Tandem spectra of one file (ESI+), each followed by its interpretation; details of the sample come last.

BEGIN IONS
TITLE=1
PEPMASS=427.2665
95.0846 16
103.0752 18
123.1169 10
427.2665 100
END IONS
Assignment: Likely formula C27H38O2S ([M+H]+, ion C27H39O2S+). (p = 0.81). RT = 7.7 min.
Candidates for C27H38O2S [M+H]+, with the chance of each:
- CC(C)=CCCC(C)=CCCC(C)=CCCC(C)=CCSc1ccccc1C(=O)O 0.48
- CC(C)=CCCC(C)=CCCC(C)=CCCC(C)=CCOC(=O)c1ccccc1S 0.11
- CC(C)=CCCC(C)=CCC(C=C(C)CCC=C(C)C)SC(=O)c1ccccc1O 0.07
- not listed 0.34

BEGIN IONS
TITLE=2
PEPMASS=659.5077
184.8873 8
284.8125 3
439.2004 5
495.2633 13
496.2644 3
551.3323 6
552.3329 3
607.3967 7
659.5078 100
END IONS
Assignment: Reads as inorganic or metal-containing ion. This scan alone may not settle the call. (p = 0.52). RT = 9.8 min

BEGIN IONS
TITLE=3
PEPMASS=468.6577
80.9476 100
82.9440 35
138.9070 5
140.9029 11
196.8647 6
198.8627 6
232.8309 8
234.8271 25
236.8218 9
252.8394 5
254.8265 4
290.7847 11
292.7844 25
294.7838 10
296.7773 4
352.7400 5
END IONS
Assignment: Reads as inorganic or metal-containing ion. (p = 0.80). RT = 0.3 min

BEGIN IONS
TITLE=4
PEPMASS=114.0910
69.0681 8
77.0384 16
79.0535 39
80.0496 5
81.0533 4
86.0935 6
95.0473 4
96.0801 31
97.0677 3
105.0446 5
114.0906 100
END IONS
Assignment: Precursor loses H2O to 96.0801, H2O + NH3 to 79.0535. [M+H]+ of C6H11NO; best candidate, uncertain: Caprolactam, OC1=NCCCCC1. (p = 0.53). RT = 1.5 min.
Candidates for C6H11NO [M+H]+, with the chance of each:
- Caprolactam, OC1=NCCCCC1 0.53
- 2-iminocyclohexan-1-ol, N=C1CCCCC1O 0.06
- 4-aminocyclohex-3-en-1-ol, NC1=CCC(O)CC1 0.05
- Cyclohexanone oxime, ON=C1CCCCC1 0.05
- not listed 0.31

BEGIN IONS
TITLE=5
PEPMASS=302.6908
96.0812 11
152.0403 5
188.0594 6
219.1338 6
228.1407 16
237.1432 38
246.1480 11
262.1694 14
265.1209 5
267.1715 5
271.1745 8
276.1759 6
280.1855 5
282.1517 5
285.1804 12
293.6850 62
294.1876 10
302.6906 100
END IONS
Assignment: Fragments with one fitting formula: 96.0812 C6H10N+. RT = 3.8 min

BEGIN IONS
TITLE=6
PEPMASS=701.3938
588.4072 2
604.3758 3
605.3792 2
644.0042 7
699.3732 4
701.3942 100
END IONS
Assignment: Composition C30H62NaO16+; not identified further. This ion alone may not settle the call. RT = 3.8 min

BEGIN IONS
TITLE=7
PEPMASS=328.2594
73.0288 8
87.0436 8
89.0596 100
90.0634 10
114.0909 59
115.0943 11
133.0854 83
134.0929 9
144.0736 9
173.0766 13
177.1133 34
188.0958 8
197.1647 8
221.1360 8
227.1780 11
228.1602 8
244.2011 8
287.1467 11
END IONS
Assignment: Fragments with one fitting formula: 133.0854 C6H13O3+, 114.0909 C6H12NO+, 89.0596 C4H9O2+. RT = 3.7 min

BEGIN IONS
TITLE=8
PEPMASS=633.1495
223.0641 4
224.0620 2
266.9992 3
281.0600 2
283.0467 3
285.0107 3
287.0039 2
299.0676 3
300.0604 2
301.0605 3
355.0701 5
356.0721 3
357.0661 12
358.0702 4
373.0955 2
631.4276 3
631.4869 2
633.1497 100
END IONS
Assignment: Tentative composition C33H31Cl2N4O3S+. This scan alone may not settle the call. (p = 0.70). RT = 9.0 min.
Candidates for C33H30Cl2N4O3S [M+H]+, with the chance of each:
- Cc1cc(C)c(C2C(C#N)=C(N)N(c3ccc(Cl)c([N+](=O)[O-])c3)C3=C2C(=O)CC(C)(C)C3)cc1CSc1ccc(Cl)cc1 0.08
- Cc1cc(CSc2ccc(Cl)cc2)c(C)c(C2C(C#N)=C(N)N(c3cc([N+](=O)[O-])ccc3Cl)C3=C2C(=O)CC(C)(C)C3)c1 0.04
- Cc1cc(C)c(C2C(C#N)=C(N)N(c3cc([N+](=O)[O-])ccc3Cl)C3=C2C(=O)CC(C)(C)C3)cc1CSc1ccc(Cl)cc1 0.04
- Cc1cc(C)c(C2C(C#N)=C(N)N(c3ccc(Cl)cc3[N+](=O)[O-])C3=C2C(=O)CC(C)(C)C3)cc1CSc1ccc(Cl)cc1 0.03
- Cc1cc(CSc2ccc(Cl)cc2)c(C)c(C2C(C#N)=C(N)N(c3ccc(Cl)c([N+](=O)[O-])c3)C3=C2C(=O)CC(C)(C)C3)c1 0.03
- not listed 0.78

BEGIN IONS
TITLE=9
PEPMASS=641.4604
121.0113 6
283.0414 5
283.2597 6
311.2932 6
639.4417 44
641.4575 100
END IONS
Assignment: Unassigned. RT = 9.1 min

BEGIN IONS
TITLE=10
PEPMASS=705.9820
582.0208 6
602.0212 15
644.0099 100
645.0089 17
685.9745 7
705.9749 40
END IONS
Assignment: No annotation. RT = 0.1 min

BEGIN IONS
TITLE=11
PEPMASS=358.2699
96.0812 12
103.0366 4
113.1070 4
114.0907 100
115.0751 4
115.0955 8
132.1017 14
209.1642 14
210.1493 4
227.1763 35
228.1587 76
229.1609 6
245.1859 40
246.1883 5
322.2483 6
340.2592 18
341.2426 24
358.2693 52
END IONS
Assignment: Precursor loses NH3 to 341.2426, H2O to 340.2592. Likely 6-[6-(6-aminohexanoylamino)hexanoylamino]hexanoic acid, NCCCCCC(=O)NCCCCCC(=O)NCCCCCC(=O)O (C18H35N3O4, [M+H]+). (p = 0.71). RT = 2.9 min.
Candidates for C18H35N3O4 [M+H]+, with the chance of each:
- 6-[6-(6-aminohexanoylamino)hexanoylamino]hexanoic acid, NCCCCCC(=O)NCCCCCC(=O)NCCCCCC(=O)O 0.71
- not listed 0.29

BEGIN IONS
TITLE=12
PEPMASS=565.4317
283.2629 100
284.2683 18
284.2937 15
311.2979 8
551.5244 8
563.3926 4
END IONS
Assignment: [M+H]+ of C30H60O9; a weak lead is CCCCCCCCCCCCCCCC(=O)OCCOCCOCCOCCOCCOCCOCCO or something close to it. Likely class: Fatty Acyls. (p = 0.60). RT = 8.4 min.
Candidates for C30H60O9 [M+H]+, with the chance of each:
- CCCCCCCCCCCCCCCC(=O)OCCOCCOCCOCCOCCOCCOCCO 0.60
- not listed 0.40

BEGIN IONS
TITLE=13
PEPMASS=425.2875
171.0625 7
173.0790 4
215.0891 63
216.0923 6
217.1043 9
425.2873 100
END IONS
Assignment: Likely formula C22H42O6 ([M+Na]+, ion C22H42NaO6+). (p = 0.76). RT = 6.0 min

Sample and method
Source given for the study: Marine Sediment
Mass spectrometer: impact
This injection: method: C18 RP-UHPLC, positive mode, Bruker maXis Impact; extract: 50% methanol; material: marine reef sediment
Dataset: SEED Sediment Samples Dec 2018
MassIVE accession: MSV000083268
